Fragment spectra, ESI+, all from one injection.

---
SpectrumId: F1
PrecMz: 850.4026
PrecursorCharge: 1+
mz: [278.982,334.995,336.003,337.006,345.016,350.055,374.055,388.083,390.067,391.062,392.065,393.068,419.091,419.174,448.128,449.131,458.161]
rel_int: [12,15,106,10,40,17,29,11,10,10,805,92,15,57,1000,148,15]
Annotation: Best ion formula, uncertain: C46H60NO14+. This ion alone may not settle the call. Retention time: 5.5 min.

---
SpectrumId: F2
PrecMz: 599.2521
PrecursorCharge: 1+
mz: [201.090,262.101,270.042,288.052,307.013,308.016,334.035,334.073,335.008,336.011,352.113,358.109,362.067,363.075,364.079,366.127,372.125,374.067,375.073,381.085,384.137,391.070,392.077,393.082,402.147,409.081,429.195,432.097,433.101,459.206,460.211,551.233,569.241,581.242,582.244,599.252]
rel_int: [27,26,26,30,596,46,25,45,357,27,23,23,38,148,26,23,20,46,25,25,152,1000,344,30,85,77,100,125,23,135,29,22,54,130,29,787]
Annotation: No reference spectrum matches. Candidate ion formulas, none certain: C30H39N4O7S+, score 0.19. Losses from the precursor: H2O to 581.242. Retention time: 5.5 min.

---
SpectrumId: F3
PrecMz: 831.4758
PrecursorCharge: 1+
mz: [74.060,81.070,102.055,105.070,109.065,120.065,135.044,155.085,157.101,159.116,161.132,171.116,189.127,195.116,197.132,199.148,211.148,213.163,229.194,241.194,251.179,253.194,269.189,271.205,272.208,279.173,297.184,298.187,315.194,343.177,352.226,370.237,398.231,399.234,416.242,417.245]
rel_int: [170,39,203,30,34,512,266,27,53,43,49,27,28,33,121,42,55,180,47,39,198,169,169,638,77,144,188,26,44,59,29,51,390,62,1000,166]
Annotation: Best ion formula, uncertain: C48H67N2O10+. This ion alone may not settle the call. Estimated probability 0.83. Retention time: 5.4 min.
Fragment ions: 74.060 = C3H8NO+; 102.055 = C4H8NO2+; 120.065 = C4H10NO3+; 135.044 = C8H7O2+; 157.101 = C12H13+; 159.116 = C12H15+; 161.132 = C12H17+; 197.132 = C15H17+; 199.148 = C15H19+; 211.148 = C16H19+; 213.163 = C16H21+; 229.194 = C17H25+; 251.179 = C19H23+; 253.194 = C19H25+; 269.189 = C19H25O+; 271.205 = C19H27O+; 279.173 = C20H23O+; 297.184 = C20H25O2+; 315.194 = C20H27O3+; 370.237 = C23H32NO3+; 398.231 = C24H32NO4+; 416.242 = C24H34NO5+

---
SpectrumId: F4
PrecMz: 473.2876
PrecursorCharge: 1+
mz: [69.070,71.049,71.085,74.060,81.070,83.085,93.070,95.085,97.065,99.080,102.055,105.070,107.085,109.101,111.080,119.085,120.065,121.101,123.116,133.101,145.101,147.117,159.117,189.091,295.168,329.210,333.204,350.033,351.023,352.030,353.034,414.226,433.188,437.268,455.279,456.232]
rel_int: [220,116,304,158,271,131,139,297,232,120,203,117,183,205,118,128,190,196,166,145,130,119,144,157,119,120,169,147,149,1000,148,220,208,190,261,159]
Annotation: Composition C28H41O6+; not identified further. A better scan would help confirm this. Estimated probability 0.91. Retention time: 5.5 min.
Fragment ions: 69.070 = C5H9+; 71.049 = C4H7O+; 71.085 = C5H11+; 81.070 = C6H9+; 83.085 = C6H11+; 93.070 = C7H9+; 95.085 = C7H11+; 97.065 = C6H9O+; 99.080 = C6H11O+; 105.070 = C8H9+; 107.085 = C8H11+; 109.101 = C8H13+; 111.080 = C7H11O+; 119.085 = C9H11+; 123.116 = C9H15+; 133.101 = C10H13+; 145.101 = C11H13+; 147.117 = C11H15+; 159.117 = C12H15+; 189.091 = C12H13O2+; 295.168 = C20H23O2+; 329.210 = C21H29O3+; 437.268 = C28H37O4+ (2 H2O lost); 455.279 = C28H39O5+ (H2O lost)

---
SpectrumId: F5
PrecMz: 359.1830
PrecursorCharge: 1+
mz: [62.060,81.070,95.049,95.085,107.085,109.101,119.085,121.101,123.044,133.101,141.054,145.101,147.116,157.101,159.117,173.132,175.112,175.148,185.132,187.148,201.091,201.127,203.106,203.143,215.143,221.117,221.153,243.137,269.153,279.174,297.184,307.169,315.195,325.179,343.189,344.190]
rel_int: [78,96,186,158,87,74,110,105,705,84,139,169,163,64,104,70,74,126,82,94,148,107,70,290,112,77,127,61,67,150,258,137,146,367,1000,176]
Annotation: Composition C21H27O5+; not identified further. Estimated probability 0.99. Retention time: 5.5 min.
Fragment ions: 81.070 = C6H9+; 95.049 = C6H7O+; 95.085 = C7H11+; 107.085 = C8H11+; 109.101 = C8H13+; 119.085 = C9H11+; 123.044 = C7H7O2+; 133.101 = C10H13+; 141.054 = C7H9O3+; 145.101 = C11H13+; 147.116 = C11H15+; 157.101 = C12H13+; 159.117 = C12H15+; 173.132 = C13H17+; 175.112 = C12H15O+; 175.148 = C13H19+; 185.132 = C14H17+; 187.148 = C14H19+; 201.091 = C13H13O2+; 201.127 = C14H17O+; 203.106 = C13H15O2+; 203.143 = C14H19O+; 215.143 = C15H19O+; 221.117 = C13H17O3+; 221.153 = C14H21O2+; 243.137 = C16H19O2+; 269.153 = C18H21O2+ (C3H6O3 lost); 279.174 = C20H23O+ (CH4O4 lost); 297.184 = C20H25O2+ (CH2O3 lost); 315.195 = C20H27O3+ (CO2 lost)

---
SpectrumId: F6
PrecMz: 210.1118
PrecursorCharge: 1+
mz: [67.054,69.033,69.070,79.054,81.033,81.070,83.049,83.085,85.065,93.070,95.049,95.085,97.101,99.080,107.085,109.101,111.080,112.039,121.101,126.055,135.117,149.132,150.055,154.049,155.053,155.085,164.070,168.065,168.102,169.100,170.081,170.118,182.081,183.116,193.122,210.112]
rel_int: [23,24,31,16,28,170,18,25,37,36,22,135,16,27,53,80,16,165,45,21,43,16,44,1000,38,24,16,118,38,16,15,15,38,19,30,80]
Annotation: C11H16NO3+; most likely C11H15NO3 as [M+H]+. No structure assigned. Estimated probability 0.83. Retention time: 5.5 min.
Fragment ions: 81.070 = C6H9+; 95.085 = C7H11+; 107.085 = C8H11+; 109.101 = C8H13+; 112.039 = C5H6NO2+ (C6H10O lost); 135.117 = C10H15+ (CHNO3 lost); 150.055 = C8H8NO2+ (C3H8O lost); 154.049 = C7H8NO3+ (C4H8 lost); 168.065 = C8H10NO3+ (C3H6 lost); 210.112 = C11H16NO3+ (precursor)

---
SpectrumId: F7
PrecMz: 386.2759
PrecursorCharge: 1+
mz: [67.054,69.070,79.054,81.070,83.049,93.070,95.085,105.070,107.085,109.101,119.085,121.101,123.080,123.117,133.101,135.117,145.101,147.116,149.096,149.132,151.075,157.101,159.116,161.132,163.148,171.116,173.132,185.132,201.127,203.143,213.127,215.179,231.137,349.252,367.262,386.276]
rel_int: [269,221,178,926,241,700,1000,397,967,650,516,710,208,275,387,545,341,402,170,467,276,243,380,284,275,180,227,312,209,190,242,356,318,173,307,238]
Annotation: Best ion formula, uncertain: C25H37O3+. The selected precursor is its M+1 isotope peak. Estimated probability 0.70. Retention time: 5.6 min.

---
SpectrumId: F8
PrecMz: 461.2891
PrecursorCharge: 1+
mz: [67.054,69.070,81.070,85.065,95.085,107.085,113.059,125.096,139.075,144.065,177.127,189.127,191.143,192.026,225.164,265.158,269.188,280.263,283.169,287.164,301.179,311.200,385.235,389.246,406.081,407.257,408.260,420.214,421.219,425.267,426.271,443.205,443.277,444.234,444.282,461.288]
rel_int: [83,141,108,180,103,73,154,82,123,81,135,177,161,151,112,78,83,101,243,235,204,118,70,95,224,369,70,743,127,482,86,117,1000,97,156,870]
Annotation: C27H41O6+; most likely C27H40O6 as [M+H]+. No structure assigned. Estimated probability 0.79. Retention time: 5.5 min.
Fragment ions: 67.054 = C5H7+; 69.070 = C5H9+; 81.070 = C6H9+; 85.065 = C5H9O+; 95.085 = C7H11+; 107.085 = C8H11+; 113.059 = C6H9O2+; 125.096 = C8H13O+; 139.075 = C8H11O2+; 177.127 = C12H17O+; 189.127 = C13H17O+; 191.143 = C13H19O+; 225.164 = C17H21+; 283.169 = C19H23O2+; 287.164 = C18H23O3+; 301.179 = C19H25O3+; 311.200 = C21H27O2+; 385.235 = C24H33O4+ (C3H8O2 lost); 389.246 = C27H33O2+ (H8O4 lost); 407.257 = C27H35O3+ (3 H2O lost); 425.267 = C27H37O4+ (2 H2O lost); 443.277 = C27H39O5+ (H2O lost); 461.288 = C27H41O6+ (precursor)

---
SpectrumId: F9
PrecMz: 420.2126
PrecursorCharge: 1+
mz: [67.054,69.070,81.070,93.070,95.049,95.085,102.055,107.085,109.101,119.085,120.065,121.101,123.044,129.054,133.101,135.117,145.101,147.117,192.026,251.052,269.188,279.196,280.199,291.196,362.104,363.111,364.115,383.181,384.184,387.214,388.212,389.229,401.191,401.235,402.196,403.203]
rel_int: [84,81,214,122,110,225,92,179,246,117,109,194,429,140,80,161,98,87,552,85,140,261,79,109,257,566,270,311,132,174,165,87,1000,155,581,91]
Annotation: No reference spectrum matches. No formula scored well. Small ions: 147.117 C11H15+, 145.101 C11H13+, 135.117 C10H15+, 133.101 C10H13+, 129.054 C6H9O3+, 123.044 C7H7O2+, 120.065 C4H10NO3+, 119.085 C9H11+, 109.101 C8H13+, 107.085 C8H11+, 102.055 C4H8NO2+, 95.085 C7H11+, 95.049 C6H7O+, 93.070 C7H9+, 81.070 C6H9+, 69.070 C5H9+, 67.054 C5H7+. Retention time: 5.5 min.

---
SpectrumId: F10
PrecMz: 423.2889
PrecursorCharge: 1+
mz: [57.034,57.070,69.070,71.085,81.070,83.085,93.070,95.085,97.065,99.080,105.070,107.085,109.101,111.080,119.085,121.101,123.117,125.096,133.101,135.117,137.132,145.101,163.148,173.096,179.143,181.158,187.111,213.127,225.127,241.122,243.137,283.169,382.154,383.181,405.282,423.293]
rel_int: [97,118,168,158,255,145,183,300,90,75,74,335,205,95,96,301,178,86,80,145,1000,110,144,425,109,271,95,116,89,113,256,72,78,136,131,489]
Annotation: Best ion formula, uncertain: C28H39O3+. Estimated probability 0.81. Retention time: 5.4 min.
Fragment ions: 57.034 = C3H5O+; 57.070 = C4H9+; 69.070 = C5H9+; 71.085 = C5H11+; 81.070 = C6H9+; 83.085 = C6H11+; 93.070 = C7H9+; 95.085 = C7H11+; 97.065 = C6H9O+; 99.080 = C6H11O+; 105.070 = C8H9+; 107.085 = C8H11+; 109.101 = C8H13+; 111.080 = C7H11O+; 119.085 = C9H11+; 123.117 = C9H15+; 125.096 = C8H13O+; 133.101 = C10H13+; 135.117 = C10H15+; 137.132 = C10H17+; 145.101 = C11H13+; 163.148 = C12H19+; 173.096 = C12H13O+; 179.143 = C12H19O+; 181.158 = C12H21O+; 187.111 = C13H15O+; 213.127 = C15H17O+; 225.127 = C16H17O+; 241.122 = C16H17O2+; 243.137 = C16H19O2+; 283.169 = C19H23O2+; 423.293 = C28H39O3+ (precursor)

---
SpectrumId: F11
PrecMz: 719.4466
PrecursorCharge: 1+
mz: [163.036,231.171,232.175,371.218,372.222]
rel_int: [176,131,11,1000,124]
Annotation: Best ion formula, uncertain: C42H64NaO8+. Estimated probability 0.67. Retention time: 5.5 min.
Fragment ions: 163.036 = C7H8NaO3+; 231.171 = C14H24NaO+; 371.218 = C21H32NaO4+

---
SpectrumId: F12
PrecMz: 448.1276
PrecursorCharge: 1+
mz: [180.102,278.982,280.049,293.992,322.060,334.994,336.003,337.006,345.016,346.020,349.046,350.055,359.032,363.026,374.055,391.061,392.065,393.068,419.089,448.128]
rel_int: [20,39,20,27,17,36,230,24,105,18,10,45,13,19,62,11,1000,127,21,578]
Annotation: Likely metal adduct ion. Estimated probability 0.50. Retention time: 5.5 min.

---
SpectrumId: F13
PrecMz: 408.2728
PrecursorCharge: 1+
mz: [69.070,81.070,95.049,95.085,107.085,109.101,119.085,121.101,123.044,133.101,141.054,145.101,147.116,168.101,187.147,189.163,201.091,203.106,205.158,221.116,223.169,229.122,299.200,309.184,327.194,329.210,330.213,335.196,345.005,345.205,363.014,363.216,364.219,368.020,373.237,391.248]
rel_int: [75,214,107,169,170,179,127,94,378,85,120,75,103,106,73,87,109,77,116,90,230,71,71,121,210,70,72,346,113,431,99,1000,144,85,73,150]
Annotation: Best ion formula, uncertain: C23H38NO5+. Estimated probability 0.57. Retention time: 5.4 min.
Fragment ions: 69.070 = C5H9+; 81.070 = C6H9+; 95.049 = C6H7O+; 95.085 = C7H11+; 107.085 = C8H11+; 109.101 = C8H13+; 119.085 = C9H11+; 123.044 = C7H7O2+; 133.101 = C10H13+; 141.054 = C7H9O3+; 145.101 = C11H13+; 147.116 = C11H15+; 168.101 = C9H14NO2+; 187.147 = C14H19+; 189.163 = C14H21+; 201.091 = C13H13O2+; 203.106 = C13H15O2+; 205.158 = C14H21O+; 221.116 = C13H17O3+; 223.169 = C14H23O2+; 299.200 = C20H27O2+; 309.184 = C21H25O2+ (C2H13NO3 lost); 327.194 = C21H27O3+ (C2H11NO2 lost); 329.210 = C21H29O3+ (C2H9NO2 lost); 345.205 = C21H29O4+ (C2H9NO lost); 363.216 = C21H31O5+ (C2H7N lost); 373.237 = C23H33O4+ (H2O + NH3 lost); 391.248 = C23H35O5+ (NH3 lost)

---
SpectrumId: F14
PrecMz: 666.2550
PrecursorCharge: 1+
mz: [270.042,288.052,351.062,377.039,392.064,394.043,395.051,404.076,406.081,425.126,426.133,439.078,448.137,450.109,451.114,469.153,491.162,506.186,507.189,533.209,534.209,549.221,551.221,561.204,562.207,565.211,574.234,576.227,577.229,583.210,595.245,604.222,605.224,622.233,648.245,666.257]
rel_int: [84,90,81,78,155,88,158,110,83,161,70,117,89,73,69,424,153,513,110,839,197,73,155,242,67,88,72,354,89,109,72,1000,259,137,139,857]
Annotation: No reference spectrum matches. No formula scored well. Losses from the precursor: H2O to 648.245. Retention time: 5.5 min.

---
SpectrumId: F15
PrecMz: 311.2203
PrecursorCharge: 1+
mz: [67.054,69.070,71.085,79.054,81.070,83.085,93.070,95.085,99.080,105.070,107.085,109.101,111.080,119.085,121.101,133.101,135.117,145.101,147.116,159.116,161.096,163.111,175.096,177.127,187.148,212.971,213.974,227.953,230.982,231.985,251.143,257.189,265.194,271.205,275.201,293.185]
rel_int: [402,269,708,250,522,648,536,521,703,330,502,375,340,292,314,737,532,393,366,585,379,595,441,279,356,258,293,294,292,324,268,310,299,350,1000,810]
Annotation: Best ion formula, uncertain: C18H31O4+. Estimated probability 0.60. Retention time: 5.5 min.
Fragment ions: 67.054 = C5H7+; 69.070 = C5H9+; 71.085 = C5H11+; 79.054 = C6H7+; 81.070 = C6H9+; 83.085 = C6H11+; 93.070 = C7H9+; 95.085 = C7H11+; 99.080 = C6H11O+; 105.070 = C8H9+; 107.085 = C8H11+; 109.101 = C8H13+; 111.080 = C7H11O+; 119.085 = C9H11+; 133.101 = C10H13+; 135.117 = C10H15+; 145.101 = C11H13+; 147.116 = C11H15+; 159.116 = C12H15+; 161.096 = C11H13O+; 163.111 = C11H15O+; 175.096 = C8H15O4+; 177.127 = C12H17O+; 257.189 = C18H25O+ (3 H2O lost)

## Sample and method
Organism or sample type: Alternaria
MS platform: Q Exactive
Sample: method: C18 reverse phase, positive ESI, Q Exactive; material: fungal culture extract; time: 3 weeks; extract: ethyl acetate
Dataset: Chemical and Genetic Fungal Diversity
